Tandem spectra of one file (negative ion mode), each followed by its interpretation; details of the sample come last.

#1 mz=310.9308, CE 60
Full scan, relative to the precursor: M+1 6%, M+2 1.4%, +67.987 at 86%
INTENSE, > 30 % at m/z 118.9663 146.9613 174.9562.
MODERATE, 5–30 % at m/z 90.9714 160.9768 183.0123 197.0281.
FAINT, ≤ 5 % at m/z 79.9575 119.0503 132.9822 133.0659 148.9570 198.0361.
Likely inorganic or metal-containing ion. Retention 11.3 min.

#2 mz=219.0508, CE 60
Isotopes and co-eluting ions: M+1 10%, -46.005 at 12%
INTENSE, > 30 % at m/z 78.9592 93.0346 [C6H5O-].
MODERATE, 5–30 % at m/z 67.0188 [C4H3O-] 84.0414 137.0491 140.1395.
Composition C8H11O7-; not identified further. Class: Organooxygen compounds. This scan alone may not settle the call. Retention 11.3 min.

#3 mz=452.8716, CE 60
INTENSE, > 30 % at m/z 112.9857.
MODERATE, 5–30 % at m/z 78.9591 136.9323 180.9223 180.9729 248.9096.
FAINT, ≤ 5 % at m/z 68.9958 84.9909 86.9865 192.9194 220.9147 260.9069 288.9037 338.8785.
Likely inorganic or metal-containing ion. The spectrum may be mixed. Retention 11.3 min.

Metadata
MS platform: Thermo Q Exactive Orbitrap
Run type: pooled QC
Method: negative mode
This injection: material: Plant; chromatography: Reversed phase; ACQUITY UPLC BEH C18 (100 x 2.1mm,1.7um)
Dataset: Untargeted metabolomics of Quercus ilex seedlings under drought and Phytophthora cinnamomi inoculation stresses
